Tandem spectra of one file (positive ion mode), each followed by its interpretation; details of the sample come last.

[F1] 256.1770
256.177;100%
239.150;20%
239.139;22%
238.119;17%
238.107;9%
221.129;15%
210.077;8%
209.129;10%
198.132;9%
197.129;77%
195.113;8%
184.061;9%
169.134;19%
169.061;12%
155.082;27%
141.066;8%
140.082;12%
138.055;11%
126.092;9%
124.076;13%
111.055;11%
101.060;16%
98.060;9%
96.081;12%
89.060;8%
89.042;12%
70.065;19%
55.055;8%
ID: Best ion formula, uncertain: C11H22N5O2+. A better scan would help confirm this. It comes off at 0.5 min.
Chance of each structure for C11H21N5O2 [M+H]+: CC(C)C1NC(=O)C(CCCNC(=N)N)NC1=O (in silico) 0.08; NC(N)=NCCCCNC(=O)C1CCCN1C=O 0.05; something else 0.87
Peaks: 55.055 = C4H7+; 70.065 = C4H8N+; 96.081 = C6H10N+; 98.060 = C5H8NO+; 101.060 = C5H9O2+; 111.055 = C5H7N2O+; 124.076 = C7H10NO+; 126.092 = C7H12NO+; 138.055 = C7H8NO2+; 140.082 = C6H10N3O+; 141.066 = C6H9N2O2+; 155.082 = C7H11N2O2+; 169.134 = C9H17N2O+; 195.113 = C10H15N2O2+; 197.129 = C10H17N2O2+; 239.150 = C11H19N4O2+; 256.177 = precursor

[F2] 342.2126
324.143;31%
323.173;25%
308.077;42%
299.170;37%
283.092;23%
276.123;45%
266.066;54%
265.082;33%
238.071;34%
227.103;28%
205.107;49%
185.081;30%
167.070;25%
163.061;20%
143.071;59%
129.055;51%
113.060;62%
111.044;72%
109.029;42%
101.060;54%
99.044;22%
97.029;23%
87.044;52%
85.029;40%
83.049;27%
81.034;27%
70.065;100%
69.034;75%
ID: Fragments with one fitting formula: 129.055 C6H9O3+, 113.060 C6H9O2+, 111.044 C6H7O2+, 109.029 C6H5O2+, 101.060 C5H9O2+, 99.044 C5H7O2+, 97.029 C5H5O2+, 87.044 C4H7O2+, 85.029 C4H5O2+, 83.049 C5H7O+, 81.034 C5H5O+, 70.065 C4H8N+, 69.034 C4H5O+. Possible markers: 70.065 (proline immonium). Formula candidates: C14H32NO8+ (score 0.15, explains 64%). It comes off at 0.4 min.

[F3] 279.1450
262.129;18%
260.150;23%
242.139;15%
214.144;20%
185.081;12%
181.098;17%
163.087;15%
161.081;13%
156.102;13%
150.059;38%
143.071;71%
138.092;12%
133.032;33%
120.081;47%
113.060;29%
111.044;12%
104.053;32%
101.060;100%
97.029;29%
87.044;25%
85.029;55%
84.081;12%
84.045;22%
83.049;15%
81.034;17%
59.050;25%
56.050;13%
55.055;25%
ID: Best ion formula, uncertain: C13H19N4O3+. Another ion of the same compound would help confirm this. It comes off at 0.5 min.
Peaks: 55.055 = C4H7+; 56.050 = C3H6N+; 59.050 = C3H7O+; 81.034 = C5H5O+; 83.049 = C5H7O+; 84.045 = C4H6NO+; 84.081 = C5H10N+; 85.029 = C4H5O2+; 87.044 = C4H7O2+; 97.029 = C5H5O2+; 101.060 = C5H9O2+; 111.044 = C6H7O2+; 113.060 = C6H9O2+; 120.081 = C8H10N+; 138.092 = C8H12NO+; 143.071 = C7H11O3+; 156.102 = C8H14NO2+; 163.087 = C9H11N2O+; 181.098 = C9H13N2O2+

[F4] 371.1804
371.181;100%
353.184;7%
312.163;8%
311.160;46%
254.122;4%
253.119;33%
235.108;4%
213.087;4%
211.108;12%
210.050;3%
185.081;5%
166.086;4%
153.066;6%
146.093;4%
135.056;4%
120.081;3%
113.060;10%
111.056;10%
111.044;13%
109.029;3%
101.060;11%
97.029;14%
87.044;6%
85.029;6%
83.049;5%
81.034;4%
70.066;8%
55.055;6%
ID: Mass differences fit C2H4O2 to 311.160. Fragments with one fitting formula: 153.066 C7H9N2O2+, 146.093 C5H12N3O2+, 120.081 C8H10N+, 113.060 C6H9O2+, 111.056 C5H7N2O+, 111.044 C6H7O2+, 109.029 C6H5O2+, 101.060 C5H9O2+, 97.029 C5H5O2+, 87.044 C4H7O2+, 85.029 C4H5O2+, 83.049 C5H7O+, 81.034 C5H5O+, 70.066 C4H8N+, 55.055 C4H7+. Possible markers: 70.066 (proline immonium). It comes off at 0.6 min.

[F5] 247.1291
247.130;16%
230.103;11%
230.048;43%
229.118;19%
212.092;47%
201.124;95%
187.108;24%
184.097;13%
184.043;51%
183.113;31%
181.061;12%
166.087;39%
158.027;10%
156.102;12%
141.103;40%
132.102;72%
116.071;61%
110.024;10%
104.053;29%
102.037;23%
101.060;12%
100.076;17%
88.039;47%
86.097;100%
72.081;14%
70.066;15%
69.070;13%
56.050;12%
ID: Ion C10H19N2O5+, likely [M+H]+ of C10H18N2O5; structure open. Class: Carboxylic acids and derivatives. It comes off at 0.6 min.
Chance of each structure for C10H18N2O5 [M+H]+: Asp-Ile, CCC(C)C(NC(=O)C(N)CC(=O)O)C(=O)O 0.09; aspartylleucine, CC(C)CC(NC(=O)C(N)CC(=O)O)C(=O)O 0.06; something else 0.85
Peaks: 56.050 = C3H6N+; 69.070 = C5H9+; 70.066 = C4H8N+; 72.081 = C4H10N+; 86.097 = C5H12N+; 88.039 = C3H6NO2+; 100.076 = C5H10NO+; 101.060 = C5H9O2+; 110.024 = C5H4NO2+; 116.071 = C5H10NO2+; 132.102 = C6H14NO2+; 141.103 = C7H13N2O+; 156.102 = C8H14NO2+; 166.087 = C9H12NO2+; 181.061 = C8H9N2O3+; 183.113 = C9H15N2O2+; 184.097 = C9H14NO3+; 187.108 = C8H15N2O3+; 201.124 = C9H17N2O3+; 212.092 = C10H14NO4+; 229.118 = C10H17N2O4+; 230.103 = C10H16NO5+; 247.130 = precursor

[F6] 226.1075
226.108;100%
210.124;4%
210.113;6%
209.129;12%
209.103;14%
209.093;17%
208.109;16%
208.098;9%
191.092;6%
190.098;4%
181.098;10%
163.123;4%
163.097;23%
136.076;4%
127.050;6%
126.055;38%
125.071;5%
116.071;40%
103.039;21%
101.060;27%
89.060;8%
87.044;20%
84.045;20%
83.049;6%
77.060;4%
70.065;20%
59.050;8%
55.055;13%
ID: Ion C11H16NO4+, likely [M+H]+ of C11H15NO4; structure open. It comes off at 0.6 min.
Peaks: 55.055 = C4H7+; 59.050 = C3H7O+; 70.065 = C4H8N+; 77.060 = C3H9O2+; 83.049 = C5H7O+; 84.045 = C4H6NO+; 87.044 = C4H7O2+; 89.060 = C4H9O2+; 101.060 = C5H9O2+; 103.039 = C4H7O3+; 116.071 = C5H10NO2+; 126.055 = C6H8NO2+; 136.076 = C8H10NO+; 208.098 = C11H14NO3+; 226.108 = precursor

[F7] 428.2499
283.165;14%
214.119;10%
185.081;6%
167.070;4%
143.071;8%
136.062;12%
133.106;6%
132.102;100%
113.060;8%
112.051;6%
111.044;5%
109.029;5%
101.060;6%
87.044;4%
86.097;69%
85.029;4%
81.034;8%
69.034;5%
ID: Best ion formula, uncertain: C19H34N5O6+. The call may need more than this one scan. It comes off at 0.4 min.
Peaks: 69.034 = C4H5O+; 81.034 = C5H5O+; 85.029 = C4H5O2+; 86.097 = C5H12N+; 87.044 = C4H7O2+; 101.060 = C5H9O2+; 109.029 = C6H5O2+; 111.044 = C6H7O2+; 112.051 = C4H6N3O+; 113.060 = C6H9O2+; 132.102 = C6H14NO2+; 136.062 = C5H6N5+; 143.071 = C7H11O3+; 167.070 = C9H11O3+; 185.081 = C9H13O4+; 214.119 = C9H16N3O3+; 283.165 = C14H23N2O4+

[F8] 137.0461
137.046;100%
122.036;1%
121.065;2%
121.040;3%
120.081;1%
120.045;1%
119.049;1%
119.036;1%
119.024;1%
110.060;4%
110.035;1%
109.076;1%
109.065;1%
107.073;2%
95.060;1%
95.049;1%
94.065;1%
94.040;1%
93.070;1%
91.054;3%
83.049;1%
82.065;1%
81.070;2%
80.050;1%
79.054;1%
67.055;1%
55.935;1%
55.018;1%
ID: Ion C5H5N4O+, likely [M+H]+ of C5H4N4O; structure open. It comes off at 0.5 min.

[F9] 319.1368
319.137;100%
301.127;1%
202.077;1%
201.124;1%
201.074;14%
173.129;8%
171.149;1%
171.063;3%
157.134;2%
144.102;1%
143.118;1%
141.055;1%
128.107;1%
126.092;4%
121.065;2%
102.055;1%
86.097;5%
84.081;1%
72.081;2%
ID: Fragments with one fitting formula: 173.129 C8H17N2O2+, 157.134 C8H17N2O+, 143.118 C7H15N2O+, 126.092 C7H12NO+, 121.065 C8H9O+, 86.097 C5H12N+, 84.081 C5H10N+, 72.081 C4H10N+. Possible markers: 86.097 (leucine or isoleucine immonium). It comes off at 0.5 min.

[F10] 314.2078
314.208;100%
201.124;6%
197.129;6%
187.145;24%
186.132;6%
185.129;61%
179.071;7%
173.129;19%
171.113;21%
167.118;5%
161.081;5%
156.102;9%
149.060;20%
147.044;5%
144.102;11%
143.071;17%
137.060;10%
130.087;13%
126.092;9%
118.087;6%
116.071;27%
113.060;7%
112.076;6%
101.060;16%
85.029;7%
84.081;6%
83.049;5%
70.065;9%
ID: Best ion formula, uncertain: C15H28N3O4+. Another ion of the same compound would help confirm this. It comes off at 0.6 min.
Peaks: 70.065 = C4H8N+; 83.049 = C5H7O+; 84.081 = C5H10N+; 85.029 = C4H5O2+; 101.060 = C5H9O2+; 112.076 = C6H10NO+; 113.060 = C6H9O2+; 116.071 = C5H10NO2+; 118.087 = C5H12NO2+; 126.092 = C7H12NO+; 130.087 = C6H12NO2+; 137.060 = C8H9O2+; 143.071 = C7H11O3+; 144.102 = C7H14NO2+; 147.044 = C9H7O2+; 149.060 = C9H9O2+; 156.102 = C8H14NO2+; 161.081 = C7H13O4+; 167.118 = C9H15N2O+; 171.113 = C8H15N2O2+; 173.129 = C8H17N2O2+; 185.129 = C9H17N2O2+; 187.145 = C9H19N2O2+; 197.129 = C10H17N2O2+; 201.124 = C9H17N2O3+; 314.208 = precursor

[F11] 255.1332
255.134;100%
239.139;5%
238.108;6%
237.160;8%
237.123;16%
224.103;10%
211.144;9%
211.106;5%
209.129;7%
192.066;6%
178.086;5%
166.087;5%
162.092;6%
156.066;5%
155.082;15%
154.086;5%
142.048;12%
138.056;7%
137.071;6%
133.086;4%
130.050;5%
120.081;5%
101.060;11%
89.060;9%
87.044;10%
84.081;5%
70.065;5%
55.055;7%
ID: Best ion formula, uncertain: C12H19N2O4+. A better scan would help confirm this. It comes off at 0.6 min.
Chance of each structure for C12H18N2O4 [M+H]+: Furosine, NC(CCCCNCC(=O)c1ccco1)C(=O)O 0.05; Pyridosine, Cc1cc(=O)c(O)cn1CCCCC(N)C(=O)O 0.03; pyrraline, NC(CCCCn1c(C=O)ccc1CO)C(=O)O 0.03; something else 0.89
Peaks: 55.055 = C4H7+; 70.065 = C4H8N+; 84.081 = C5H10N+; 87.044 = C4H7O2+; 89.060 = C4H9O2+; 101.060 = C5H9O2+; 120.081 = C8H10N+; 130.050 = C5H8NO3+; 133.086 = C6H13O3+; 137.071 = C7H9N2O+; 138.056 = C7H8NO2+; 154.086 = C8H12NO2+; 155.082 = C7H11N2O2+; 156.066 = C7H10NO3+; 162.092 = C10H12NO+; 166.087 = C9H12NO2+; 178.086 = C10H12NO2+; 192.066 = C10H10NO3+; 209.129 = C11H17N2O2+; 211.144 = C11H19N2O2+; 237.123 = C12H17N2O3+; 238.108 = C12H16NO4+; 255.134 = precursor

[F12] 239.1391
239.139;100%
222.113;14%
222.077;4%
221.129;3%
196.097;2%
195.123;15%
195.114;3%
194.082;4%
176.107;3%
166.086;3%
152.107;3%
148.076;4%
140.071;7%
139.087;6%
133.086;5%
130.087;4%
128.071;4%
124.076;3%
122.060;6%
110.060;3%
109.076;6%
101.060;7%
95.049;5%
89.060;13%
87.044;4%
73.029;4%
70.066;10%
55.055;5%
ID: Best ion formula, uncertain: C12H19N2O3+. It comes off at 0.6 min.
Chance of each structure for C12H18N2O3 [M+H]+: Secobarbital, C=CCC1(C(C)CCC)C(O)=NC(=O)N=C1O 0.10; something else 0.90
Peaks: 55.055 = C4H7+; 70.066 = C4H8N+; 73.029 = C3H5O2+; 87.044 = C4H7O2+; 95.049 = C6H7O+; 101.060 = C5H9O2+; 109.076 = C6H9N2+; 110.060 = C6H8NO+; 122.060 = C7H8NO+; 124.076 = C7H10NO+; 128.071 = C6H10NO2+; 130.087 = C6H12NO2+; 139.087 = C7H11N2O+; 140.071 = C7H10NO2+; 148.076 = C9H10NO+; 152.107 = C9H14NO+; 166.086 = C9H12NO2+; 176.107 = C11H14NO+; 194.082 = C10H12NO3+; 195.114 = C10H15N2O2+; 196.097 = C10H14NO3+; 221.129 = C12H17N2O2+; 222.113 = C12H16NO3+; 239.139 = precursor

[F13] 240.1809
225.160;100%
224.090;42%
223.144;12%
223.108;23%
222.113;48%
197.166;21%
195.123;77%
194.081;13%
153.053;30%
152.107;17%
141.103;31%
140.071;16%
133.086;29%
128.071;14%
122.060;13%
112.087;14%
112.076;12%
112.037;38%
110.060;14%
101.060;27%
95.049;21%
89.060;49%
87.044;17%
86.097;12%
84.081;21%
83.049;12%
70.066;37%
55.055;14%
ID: Composition C10H26NO5+; not identified further. A better scan would help confirm this. It comes off at 0.6 min.

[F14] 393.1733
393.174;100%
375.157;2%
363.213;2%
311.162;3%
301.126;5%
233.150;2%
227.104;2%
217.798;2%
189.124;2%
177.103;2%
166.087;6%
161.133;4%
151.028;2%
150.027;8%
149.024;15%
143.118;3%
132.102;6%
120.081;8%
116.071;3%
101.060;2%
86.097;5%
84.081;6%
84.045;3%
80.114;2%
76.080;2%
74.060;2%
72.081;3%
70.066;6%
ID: Fragments with one fitting formula: 161.133 C12H17+, 143.118 C7H15N2O+, 132.102 C6H14NO2+, 120.081 C8H10N+, 116.071 C5H10NO2+, 101.060 C5H9O2+, 86.097 C5H12N+, 84.081 C5H10N+, 84.045 C4H6NO+, 74.060 C3H8NO+, 72.081 C4H10N+, 70.066 C4H8N+. Possible markers: 120.081 (phenylalanine immonium), 86.097 (leucine or isoleucine immonium), 84.081 (lysine or pipecolate immonium). It comes off at 0.6 min.

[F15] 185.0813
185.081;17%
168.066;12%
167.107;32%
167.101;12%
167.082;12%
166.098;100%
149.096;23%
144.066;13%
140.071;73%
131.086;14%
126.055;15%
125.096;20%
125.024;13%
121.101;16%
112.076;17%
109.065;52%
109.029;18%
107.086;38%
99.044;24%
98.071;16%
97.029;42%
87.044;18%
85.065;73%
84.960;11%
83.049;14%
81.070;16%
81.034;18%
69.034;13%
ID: Ion C9H13O4+, likely [M+H]+ of C9H12O4; structure open. It comes off at 0.5 min.
Peaks: 69.034 = C4H5O+; 81.034 = C5H5O+; 81.070 = C6H9+; 83.049 = C5H7O+; 85.065 = C5H9O+; 87.044 = C4H7O2+; 97.029 = C5H5O2+; 99.044 = C5H7O2+; 107.086 = C8H11+; 109.029 = C6H5O2+; 109.065 = C7H9O+; 125.024 = C6H5O3+; 185.081 = precursor

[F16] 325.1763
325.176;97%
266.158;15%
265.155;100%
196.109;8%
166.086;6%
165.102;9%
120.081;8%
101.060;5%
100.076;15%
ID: Best ion formula, uncertain: C16H25N2O5+. A better scan would help confirm this. It comes off at 0.6 min.
Peaks: 100.076 = C5H10NO+; 101.060 = C5H9O2+; 120.081 = C8H10N+; 165.102 = C9H13N2O+; 166.086 = C9H12NO2+; 265.155 = C14H21N2O3+; 325.176 = precursor

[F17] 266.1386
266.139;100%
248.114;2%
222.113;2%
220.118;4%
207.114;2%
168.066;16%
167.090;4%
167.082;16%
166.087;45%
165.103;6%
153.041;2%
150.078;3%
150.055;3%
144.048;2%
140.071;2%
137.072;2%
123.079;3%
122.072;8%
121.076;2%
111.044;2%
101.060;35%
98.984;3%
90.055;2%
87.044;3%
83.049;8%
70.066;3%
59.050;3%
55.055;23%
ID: Best ion formula, uncertain: C14H20NO4+. It comes off at 0.6 min.
Peaks: 55.055 = C4H7+; 59.050 = C3H7O+; 70.066 = C4H8N+; 83.049 = C5H7O+; 87.044 = C4H7O2+; 90.055 = C3H8NO2+; 101.060 = C5H9O2+; 111.044 = C6H7O2+; 140.071 = C7H10NO2+; 150.055 = C8H8NO2+; 166.087 = C9H12NO2+; 168.066 = C8H10NO3+; 222.113 = C12H16NO3+; 266.139 = precursor

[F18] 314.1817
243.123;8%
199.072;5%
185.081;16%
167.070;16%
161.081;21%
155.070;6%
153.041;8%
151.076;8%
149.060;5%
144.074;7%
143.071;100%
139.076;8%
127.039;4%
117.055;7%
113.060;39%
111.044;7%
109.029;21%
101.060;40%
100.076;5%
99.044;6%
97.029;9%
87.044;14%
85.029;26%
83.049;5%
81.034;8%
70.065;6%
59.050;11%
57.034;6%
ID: Ion C12H28NO8+, likely [M+NH4]+ of C12H24O8; structure open. It comes off at 0.4 min.
Peaks: 57.034 = C3H5O+; 59.050 = C3H7O+; 81.034 = C5H5O+; 83.049 = C5H7O+; 85.029 = C4H5O2+; 87.044 = C4H7O2+; 97.029 = C5H5O2+; 99.044 = C5H7O2+; 101.060 = C5H9O2+; 109.029 = C6H5O2+; 111.044 = C6H7O2+; 113.060 = C6H9O2+; 117.055 = C5H9O3+; 127.039 = C6H7O3+; 139.076 = C8H11O2+; 143.071 = C7H11O3+; 149.060 = C9H9O2+; 151.076 = C9H11O2+; 155.070 = C8H11O3+; 161.081 = C7H13O4+; 167.070 = C9H11O3+; 185.081 = C9H13O4+; 243.123 = C12H19O5+

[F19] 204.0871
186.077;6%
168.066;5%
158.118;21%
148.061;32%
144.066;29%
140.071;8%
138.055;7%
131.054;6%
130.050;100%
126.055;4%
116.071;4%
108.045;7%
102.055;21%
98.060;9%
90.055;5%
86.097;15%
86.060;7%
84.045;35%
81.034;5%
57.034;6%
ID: Tentatively 2-(propanoylamino)pentanedioic acid, CCC(=O)NC(CCC(=O)O)C(=O)O or a related isomer (C8H13NO5, [M+H]+). Class: Carboxylic acids and derivatives. It comes off at 0.4 min.
Chance of each structure for C8H13NO5 [M+H]+: 2-(propanoylamino)pentanedioic acid, CCC(=O)NC(CCC(=O)O)C(=O)O 0.42; something else 0.58
Peaks: 57.034 = C3H5O+; 81.034 = C5H5O+; 84.045 = C4H6NO+; 86.060 = C4H8NO+; 86.097 = C5H12N+; 90.055 = C3H8NO2+; 98.060 = C5H8NO+; 102.055 = C4H8NO2+; 108.045 = C6H6NO+; 116.071 = C5H10NO2+; 126.055 = C6H8NO2+; 130.050 = C5H8NO3+; 138.055 = C7H8NO2+; 140.071 = C7H10NO2+; 144.066 = C6H10NO3+; 148.061 = C5H10NO4+; 168.066 = C8H10NO3+; 186.077 = C8H12NO4+

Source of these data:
Organism or sample type: Homo sapiens
MS platform: Q Exactive
Study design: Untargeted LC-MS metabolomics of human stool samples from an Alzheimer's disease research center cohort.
Material: stool
Project: U19 Stanford ADRC Samples
